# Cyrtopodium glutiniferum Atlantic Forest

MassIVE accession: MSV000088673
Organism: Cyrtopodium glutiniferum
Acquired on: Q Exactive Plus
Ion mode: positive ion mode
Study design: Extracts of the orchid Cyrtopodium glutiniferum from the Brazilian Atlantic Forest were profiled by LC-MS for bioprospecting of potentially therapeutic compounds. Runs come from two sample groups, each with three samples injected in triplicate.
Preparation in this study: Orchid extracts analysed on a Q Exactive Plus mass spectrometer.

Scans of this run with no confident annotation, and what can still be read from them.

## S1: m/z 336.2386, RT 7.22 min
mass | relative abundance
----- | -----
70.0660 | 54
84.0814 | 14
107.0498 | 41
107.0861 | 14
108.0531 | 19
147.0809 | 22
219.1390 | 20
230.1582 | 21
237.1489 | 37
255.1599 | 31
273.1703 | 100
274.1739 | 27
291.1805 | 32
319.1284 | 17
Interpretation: Ion formula probably C16H34NO6+.
Peak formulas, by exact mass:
  m/z 273.1703 C14H25O5+
  m/z 255.1599 C14H23O4+
  m/z 237.1489 C14H21O3+
  m/z 219.1390 C14H19O2+
  m/z 147.0809 C10H11O+
  m/z 107.0861 C8H11+
  m/z 107.0498 C7H7O+

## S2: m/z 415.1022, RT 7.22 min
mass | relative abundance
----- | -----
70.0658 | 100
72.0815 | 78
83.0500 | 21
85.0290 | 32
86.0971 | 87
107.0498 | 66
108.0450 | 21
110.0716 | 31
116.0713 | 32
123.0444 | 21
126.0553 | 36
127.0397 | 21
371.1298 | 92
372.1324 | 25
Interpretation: Fragments with one fitting formula: 127.0397 C6H7O3+, 126.0553 C6H8NO2+, 123.0444 C7H7O2+, 116.0713 C5H10NO2+, 110.0716 C5H8N3+, 108.0450 C6H6NO+, 107.0498 C7H7O+, 86.0971 C5H12N+, 85.0290 C4H5O2+, 83.0500 C5H7O+, 72.0815 C4H10N+, 70.0658 C4H8N+. Commonly read as 110.0716 (histidine immonium), 86.0971 (leucine or isoleucine immonium), 70.0658 (proline immonium), though other structures fit.

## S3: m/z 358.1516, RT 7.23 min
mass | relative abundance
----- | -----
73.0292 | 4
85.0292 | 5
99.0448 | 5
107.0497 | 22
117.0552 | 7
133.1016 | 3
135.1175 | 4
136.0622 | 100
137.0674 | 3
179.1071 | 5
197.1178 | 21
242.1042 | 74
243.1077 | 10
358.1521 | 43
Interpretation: Tentatively OCC1OC(n2cnc3c(NCc4ccc(O)cc4)ncnc32)CC1O or a related isomer (C17H19N5O4, [M+H]+). Class: Purine nucleosides.
Peak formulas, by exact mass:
  m/z 358.1521 C17H20N5O4+ (precursor)
  m/z 242.1042 C12H12N5O+
  m/z 197.1178 C11H17O3+
  m/z 179.1071 C11H15O2+
  m/z 117.0552 C5H9O3+
  m/z 107.0497 C7H7O+
  m/z 99.0448 C5H7O2+
  m/z 85.0292 C4H5O2+
Structure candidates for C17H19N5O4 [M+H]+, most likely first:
  OCC1OC(n2cnc3c(NCc4ccc(O)cc4)ncnc32)CC1O: 0.12
  none of these: 0.88

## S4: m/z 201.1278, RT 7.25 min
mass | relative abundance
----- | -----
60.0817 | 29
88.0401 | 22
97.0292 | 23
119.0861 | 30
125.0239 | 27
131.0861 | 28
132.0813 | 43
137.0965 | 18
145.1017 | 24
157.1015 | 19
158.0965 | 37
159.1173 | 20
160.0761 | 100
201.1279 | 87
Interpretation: Ion formula C14H17O+; adduct and structure open. May be an in-source fragment.

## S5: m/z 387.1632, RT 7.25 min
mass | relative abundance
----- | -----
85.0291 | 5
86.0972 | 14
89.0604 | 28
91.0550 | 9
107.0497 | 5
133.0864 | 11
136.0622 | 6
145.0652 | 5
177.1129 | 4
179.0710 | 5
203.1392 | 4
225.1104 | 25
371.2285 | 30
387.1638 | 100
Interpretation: Losses from the precursor: C6H10O5 to 225.1104. Fragments with one fitting formula: 145.0652 C10H9O+, 136.0622 C5H6N5+, 133.0864 C6H13O3+, 107.0497 C7H7O+, 91.0550 C7H7+, 89.0604 C4H9O2+, 86.0972 C5H12N+, 85.0291 C4H5O2+. Commonly read as 136.0622 (protonated adenine), 133.0864 (polyethylene glycol unit), 91.0550 (benzyl or tropylium), though other structures fit.

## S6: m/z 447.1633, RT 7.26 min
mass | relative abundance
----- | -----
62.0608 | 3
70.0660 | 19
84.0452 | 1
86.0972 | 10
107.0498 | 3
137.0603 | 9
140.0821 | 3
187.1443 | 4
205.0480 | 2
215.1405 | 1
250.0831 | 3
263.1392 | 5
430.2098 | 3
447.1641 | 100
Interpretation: Fragments with one fitting formula: 140.0821 C6H10N3O+, 107.0498 C7H7O+, 86.0972 C5H12N+, 84.0452 C4H6NO+, 70.0660 C4H8N+, 62.0608 C2H8NO+. Commonly read as 86.0972 (leucine or isoleucine immonium), 70.0660 (proline immonium), though other structures fit. Ranked ion formulas (unconfirmed): C19H23N6O7+ 0.24.

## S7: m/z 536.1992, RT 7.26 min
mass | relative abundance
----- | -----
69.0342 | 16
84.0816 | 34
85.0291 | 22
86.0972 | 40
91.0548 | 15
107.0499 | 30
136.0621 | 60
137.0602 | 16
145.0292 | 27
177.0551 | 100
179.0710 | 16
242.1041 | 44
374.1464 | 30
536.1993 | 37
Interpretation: Losses from the precursor: C6H10O5 to 374.1464. Fragments with one fitting formula: 136.0621 C5H6N5+, 107.0499 C7H7O+, 91.0548 C7H7+, 86.0972 C5H12N+, 85.0291 C4H5O2+, 84.0816 C5H10N+, 69.0342 C4H5O+. Commonly read as 136.0621 (protonated adenine), 91.0548 (benzyl or tropylium), 86.0972 (leucine or isoleucine immonium), though other structures fit.

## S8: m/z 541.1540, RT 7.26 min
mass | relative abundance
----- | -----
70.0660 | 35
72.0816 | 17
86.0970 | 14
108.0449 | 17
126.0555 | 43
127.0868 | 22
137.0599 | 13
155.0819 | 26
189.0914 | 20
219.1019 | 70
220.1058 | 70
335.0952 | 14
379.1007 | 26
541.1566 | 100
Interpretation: Fragments with one fitting formula: 155.0819 C7H11N2O2+, 127.0868 C6H11N2O+, 126.0555 C6H8NO2+, 108.0449 C6H6NO+, 86.0970 C5H12N+, 72.0816 C4H10N+, 70.0660 C4H8N+. Commonly read as 86.0970 (leucine or isoleucine immonium), 70.0660 (proline immonium), though other structures fit.

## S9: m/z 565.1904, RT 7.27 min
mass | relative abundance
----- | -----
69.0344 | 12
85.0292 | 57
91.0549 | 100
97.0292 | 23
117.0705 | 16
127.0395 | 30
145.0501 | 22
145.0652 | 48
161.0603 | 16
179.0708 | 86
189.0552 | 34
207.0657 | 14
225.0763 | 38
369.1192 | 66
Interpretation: Ranked ion formulas (unconfirmed): C25H34NaO13+ 0.61. Top candidate: [M+Na]+ of C25H34O13. Under C25H34NaO13+: main product ions: 369.1192 C17H21O9+, 225.0763 C11H13O5+, 207.0657 C11H11O4+, 189.0552 C11H9O3+, 179.0708 C10H11O3+, 161.0603 C10H9O2+, 145.0652 C10H9O+, 145.0501 C6H9O4+, 127.0395 C6H7O3+, 117.0705 C9H9+, 97.0292 C5H5O2+, 91.0549 C7H7+, 85.0292 C4H5O2+, 69.0344 C4H5O+.

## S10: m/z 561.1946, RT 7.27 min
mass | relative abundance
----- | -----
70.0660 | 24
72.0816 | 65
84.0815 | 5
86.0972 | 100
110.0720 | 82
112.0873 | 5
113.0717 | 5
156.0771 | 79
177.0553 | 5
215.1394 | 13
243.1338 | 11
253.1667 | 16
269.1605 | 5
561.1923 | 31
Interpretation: Fragments with one fitting formula: 156.0771 C6H10N3O2+, 113.0717 C5H9N2O+, 110.0720 C5H8N3+, 86.0972 C5H12N+, 72.0816 C4H10N+, 70.0660 C4H8N+. Commonly read as 110.0720 (histidine immonium), 86.0972 (leucine or isoleucine immonium), 70.0660 (proline immonium), though other structures fit.

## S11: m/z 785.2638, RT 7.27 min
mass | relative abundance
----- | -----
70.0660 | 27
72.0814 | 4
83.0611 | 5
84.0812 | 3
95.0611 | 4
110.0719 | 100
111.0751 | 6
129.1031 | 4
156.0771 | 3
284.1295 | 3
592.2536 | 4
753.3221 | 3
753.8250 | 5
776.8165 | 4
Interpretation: Fragments with one fitting formula: 110.0719 C5H8N3+, 83.0611 C4H7N2+, 70.0660 C4H8N+. Commonly read as 110.0719 (histidine immonium), 70.0660 (proline immonium), though other structures fit.

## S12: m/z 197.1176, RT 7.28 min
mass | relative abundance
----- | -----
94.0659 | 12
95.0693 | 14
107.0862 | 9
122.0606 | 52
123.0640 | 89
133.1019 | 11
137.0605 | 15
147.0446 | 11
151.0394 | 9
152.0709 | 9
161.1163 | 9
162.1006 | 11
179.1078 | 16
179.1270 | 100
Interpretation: Ion formula probably C11H17O3+. Much of the strong signal is not assigned to this ion.

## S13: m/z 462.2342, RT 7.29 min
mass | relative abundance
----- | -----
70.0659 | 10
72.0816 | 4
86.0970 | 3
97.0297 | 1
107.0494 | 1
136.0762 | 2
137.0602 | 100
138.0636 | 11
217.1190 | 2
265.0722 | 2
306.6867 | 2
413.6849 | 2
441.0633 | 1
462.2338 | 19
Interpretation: Fragments with one fitting formula: 70.0659 C4H8N+. Ranked ion formulas (unconfirmed): C21H36NO10+ 0.78.

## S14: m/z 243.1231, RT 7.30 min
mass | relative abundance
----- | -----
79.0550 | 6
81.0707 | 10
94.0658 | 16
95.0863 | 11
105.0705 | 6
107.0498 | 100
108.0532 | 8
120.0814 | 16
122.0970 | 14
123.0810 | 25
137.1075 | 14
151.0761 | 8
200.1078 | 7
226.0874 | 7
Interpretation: Losses from the precursor: C6H10O5 to 81.0707. Ranked ion formulas (unconfirmed): C12H19O5+ 0.64. Top candidate: [M+H]+ of C12H18O5. Under C12H19O5+: fragment formulas: 151.0761 C9H11O2+, 123.0810 C8H11O+, 107.0498 C7H7O+, 105.0705 C8H9+, 95.0863 C7H11+, 81.0707 C6H9+, 79.0550 C6H7+.

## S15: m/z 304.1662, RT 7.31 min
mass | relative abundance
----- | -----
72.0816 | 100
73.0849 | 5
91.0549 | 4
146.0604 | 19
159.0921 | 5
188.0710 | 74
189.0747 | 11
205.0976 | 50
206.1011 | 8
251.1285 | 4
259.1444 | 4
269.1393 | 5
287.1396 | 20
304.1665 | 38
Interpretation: [M+H]+ of C16H21N3O3; probably Val-trp, CC(C)C(N)C(=O)NC(Cc1c[nH]c2ccccc12)C(=O)O or a near isomer. Class: Carboxylic acids and derivatives.
Peak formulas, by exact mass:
  m/z 304.1665 C16H22N3O3+ (precursor)
  m/z 287.1396 C16H19N2O3+
  m/z 205.0976 C11H13N2O2+
  m/z 188.0710 C11H10NO2+
  m/z 159.0921 C10H11N2+
  m/z 146.0604 C9H8NO+
  m/z 91.0549 C7H7+
  m/z 72.0816 C4H10N+
Structure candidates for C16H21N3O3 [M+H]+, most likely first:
  Val-trp, CC(C)C(N)C(=O)NC(Cc1c[nH]c2ccccc12)C(=O)O: 0.85
  none of these: 0.15

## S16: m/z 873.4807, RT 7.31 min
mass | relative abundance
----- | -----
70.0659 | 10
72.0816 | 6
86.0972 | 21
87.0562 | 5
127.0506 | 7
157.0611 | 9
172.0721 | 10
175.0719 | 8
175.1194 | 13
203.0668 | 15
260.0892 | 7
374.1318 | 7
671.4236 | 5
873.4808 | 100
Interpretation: Fragments with one fitting formula: 172.0721 C6H10N3O3+, 127.0506 C5H7N2O2+, 87.0562 C3H7N2O+, 86.0972 C5H12N+, 72.0816 C4H10N+, 70.0659 C4H8N+. Commonly read as 86.0972 (leucine or isoleucine immonium), 70.0659 (proline immonium), though other structures fit.

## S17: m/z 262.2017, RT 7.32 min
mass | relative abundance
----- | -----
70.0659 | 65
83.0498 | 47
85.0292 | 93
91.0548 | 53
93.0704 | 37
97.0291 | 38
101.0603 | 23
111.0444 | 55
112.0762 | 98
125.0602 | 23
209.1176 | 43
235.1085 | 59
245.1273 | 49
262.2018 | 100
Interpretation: Ranked ion formulas (unconfirmed): C13H28NO4+ 0.71. Under C13H28NO4+: peaks explained: 125.0602 C7H9O2+, 111.0444 C6H7O2+, 101.0603 C5H9O2+, 97.0291 C5H5O2+, 93.0704 C7H9+, 91.0548 C7H7+, 85.0292 C4H5O2+, 83.0498 C5H7O+.

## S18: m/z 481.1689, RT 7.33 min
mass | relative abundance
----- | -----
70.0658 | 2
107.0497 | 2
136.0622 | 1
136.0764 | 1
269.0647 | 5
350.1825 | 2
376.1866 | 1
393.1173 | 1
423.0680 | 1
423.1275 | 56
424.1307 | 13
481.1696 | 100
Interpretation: Ion formula probably C21H30NaO11+.
Peak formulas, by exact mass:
  m/z 481.1696 C21H30NaO11+ (precursor)
  m/z 423.1275 C18H24NaO10+
  m/z 269.0647 C10H14NaO7+

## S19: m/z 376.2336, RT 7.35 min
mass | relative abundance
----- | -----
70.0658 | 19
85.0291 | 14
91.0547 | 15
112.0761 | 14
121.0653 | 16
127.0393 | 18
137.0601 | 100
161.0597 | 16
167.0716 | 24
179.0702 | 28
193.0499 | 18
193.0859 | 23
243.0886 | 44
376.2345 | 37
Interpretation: Ion formula probably C18H34NO7+. A better scan would help confirm this.
Peak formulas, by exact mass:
  m/z 376.2345 C18H34NO7+ (precursor)
  m/z 193.0499 C10H9O4+
  m/z 167.0716 C9H11O3+
  m/z 161.0597 C10H9O2+
  m/z 137.0601 C8H9O2+
  m/z 127.0393 C6H7O3+
  m/z 121.0653 C8H9O+
  m/z 112.0761 C6H10NO+
  m/z 91.0547 C7H7+
  m/z 85.0291 C4H5O2+
  m/z 70.0658 C4H8N+

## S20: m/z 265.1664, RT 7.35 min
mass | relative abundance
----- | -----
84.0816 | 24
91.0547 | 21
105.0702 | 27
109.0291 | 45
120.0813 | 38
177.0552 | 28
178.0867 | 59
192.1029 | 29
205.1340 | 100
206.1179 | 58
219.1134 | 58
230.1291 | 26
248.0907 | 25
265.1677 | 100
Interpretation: Losses from the precursor: H2O + NH3 to 230.1291. Fragments with one fitting formula: 120.0813 C8H10N+, 105.0702 C8H9+, 91.0547 C7H7+, 84.0816 C5H10N+. Commonly read as 120.0813 (phenylalanine immonium), 91.0547 (benzyl or tropylium), 84.0816 (lysine or pipecolate immonium), though other structures fit.

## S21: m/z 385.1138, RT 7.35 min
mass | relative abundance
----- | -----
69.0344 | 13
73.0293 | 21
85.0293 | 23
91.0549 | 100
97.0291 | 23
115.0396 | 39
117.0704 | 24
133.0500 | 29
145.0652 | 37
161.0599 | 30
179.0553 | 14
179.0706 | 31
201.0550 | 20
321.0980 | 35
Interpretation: Ion formula probably C17H21O10+.
Peak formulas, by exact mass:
  m/z 321.0980 C16H17O7+
  m/z 201.0550 C12H9O3+
  m/z 179.0706 C10H11O3+
  m/z 179.0553 C6H11O6+
  m/z 161.0599 C10H9O2+
  m/z 145.0652 C10H9O+
  m/z 133.0500 C5H9O4+
  m/z 117.0704 C9H9+
  m/z 115.0396 C5H7O3+
  m/z 97.0291 C5H5O2+
  m/z 91.0549 C7H7+
  m/z 85.0293 C4H5O2+
  m/z 73.0293 C3H5O2+
  m/z 69.0344 C4H5O+

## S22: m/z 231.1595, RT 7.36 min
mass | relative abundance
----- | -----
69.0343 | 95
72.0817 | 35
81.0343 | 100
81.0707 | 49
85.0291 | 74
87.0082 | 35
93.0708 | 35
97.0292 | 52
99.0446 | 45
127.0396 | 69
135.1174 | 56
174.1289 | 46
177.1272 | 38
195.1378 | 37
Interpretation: Losses from the precursor: 3 H2O to 177.1272. Fragments with one fitting formula: 99.0446 C5H7O2+, 87.0082 C3H3O3+, 85.0291 C4H5O2+, 81.0707 C6H9+, 72.0817 C4H10N+, 69.0343 C4H5O+.

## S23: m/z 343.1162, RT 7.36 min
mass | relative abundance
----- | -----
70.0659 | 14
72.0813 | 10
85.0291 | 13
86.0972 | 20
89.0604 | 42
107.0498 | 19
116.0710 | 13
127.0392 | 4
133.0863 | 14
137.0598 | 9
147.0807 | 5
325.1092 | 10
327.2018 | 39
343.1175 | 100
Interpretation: Fragments with one fitting formula: 133.0863 C6H13O3+, 127.0392 C6H7O3+, 116.0710 C5H10NO2+, 107.0498 C7H7O+, 89.0604 C4H9O2+, 86.0972 C5H12N+, 85.0291 C4H5O2+, 72.0813 C4H10N+, 70.0659 C4H8N+. Commonly read as 133.0863 (polyethylene glycol unit), 89.0604 (polyethylene glycol unit), 86.0972 (leucine or isoleucine immonium), though other structures fit.

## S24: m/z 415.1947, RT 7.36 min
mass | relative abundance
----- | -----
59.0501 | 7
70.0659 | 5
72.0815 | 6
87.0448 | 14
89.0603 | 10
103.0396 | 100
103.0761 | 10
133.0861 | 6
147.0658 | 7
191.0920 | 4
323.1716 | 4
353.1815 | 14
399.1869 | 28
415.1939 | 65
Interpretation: Fragments with one fitting formula: 147.0658 C6H11O4+, 103.0761 C5H11O2+, 103.0396 C4H7O3+, 89.0603 C4H9O2+, 87.0448 C4H7O2+, 72.0815 C4H10N+.

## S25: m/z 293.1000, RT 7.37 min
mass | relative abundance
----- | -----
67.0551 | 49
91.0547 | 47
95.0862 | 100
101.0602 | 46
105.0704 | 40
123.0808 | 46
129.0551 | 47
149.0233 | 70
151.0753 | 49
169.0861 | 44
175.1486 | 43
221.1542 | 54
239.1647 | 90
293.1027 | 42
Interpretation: Fragments with one fitting formula: 129.0551 C6H9O3+, 123.0808 C8H11O+, 105.0704 C8H9+, 101.0602 C5H9O2+, 95.0862 C7H11+, 91.0547 C7H7+. Commonly read as 91.0547 (benzyl or tropylium), though other structures fit.

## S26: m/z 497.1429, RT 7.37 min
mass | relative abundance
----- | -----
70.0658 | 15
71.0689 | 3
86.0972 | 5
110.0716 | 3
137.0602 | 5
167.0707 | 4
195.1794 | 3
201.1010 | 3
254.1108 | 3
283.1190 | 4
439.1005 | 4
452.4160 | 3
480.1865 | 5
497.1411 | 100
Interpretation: Fragments with one fitting formula: 110.0716 C5H8N3+, 86.0972 C5H12N+, 70.0658 C4H8N+. Commonly read as 110.0716 (histidine immonium), 86.0972 (leucine or isoleucine immonium), 70.0658 (proline immonium), though other structures fit.

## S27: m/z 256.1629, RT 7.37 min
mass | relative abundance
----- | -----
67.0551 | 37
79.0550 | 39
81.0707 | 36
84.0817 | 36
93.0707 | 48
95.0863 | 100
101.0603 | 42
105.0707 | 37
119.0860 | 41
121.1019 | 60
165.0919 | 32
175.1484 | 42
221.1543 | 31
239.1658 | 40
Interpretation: Fragments with one fitting formula: 101.0603 C5H9O2+, 84.0817 C5H10N+. Commonly read as 84.0817 (lysine or pipecolate immonium), though other structures fit.

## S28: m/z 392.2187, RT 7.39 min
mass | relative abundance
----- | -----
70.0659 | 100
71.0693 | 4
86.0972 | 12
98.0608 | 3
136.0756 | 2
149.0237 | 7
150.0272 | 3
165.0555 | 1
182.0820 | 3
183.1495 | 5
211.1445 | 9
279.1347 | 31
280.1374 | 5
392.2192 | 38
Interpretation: Tentatively Ile-Pro-Tyr, CCC(C)C(N)C(=O)N1CCCC1C(=O)NC(Cc1ccc(O)cc1)C(=O)O or a related isomer (C20H29N3O5, [M+H]+). Class: Carboxylic acids and derivatives.
Peak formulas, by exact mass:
  m/z 392.2192 C20H30N3O5+ (precursor)
  m/z 279.1347 C14H19N2O4+
  m/z 211.1445 C11H19N2O2+
  m/z 183.1495 C10H19N2O+
  m/z 149.0237 C8H5O3+
  m/z 86.0972 C5H12N+
  m/z 70.0659 C4H8N+
Structure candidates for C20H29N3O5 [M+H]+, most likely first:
  Ile-Pro-Tyr, CCC(C)C(N)C(=O)N1CCCC1C(=O)NC(Cc1ccc(O)cc1)C(=O)O: 0.29
  Leu-Pro-Tyr, CC(C)CC(N)C(=O)N1CCCC1C(=O)NC(Cc1ccc(O)cc1)C(=O)O: 0.15
  none of these: 0.56

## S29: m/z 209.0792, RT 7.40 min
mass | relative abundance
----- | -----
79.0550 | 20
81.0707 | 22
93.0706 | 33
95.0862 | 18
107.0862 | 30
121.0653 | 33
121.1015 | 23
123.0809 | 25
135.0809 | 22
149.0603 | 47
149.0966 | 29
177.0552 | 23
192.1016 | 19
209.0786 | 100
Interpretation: Ion formula probably C9H14NaO4+. Another ion of the same compound would help confirm this.
Peak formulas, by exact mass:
  m/z 209.0786 C9H14NaO4+ (precursor)
  m/z 149.0603 C9H9O2+
  m/z 135.0809 C9H11O+
  m/z 123.0809 C8H11O+
  m/z 121.0653 C8H9O+
  m/z 107.0862 C8H11+
  m/z 95.0862 C7H11+
  m/z 93.0706 C7H9+
  m/z 81.0707 C6H9+
  m/z 79.0550 C6H7+
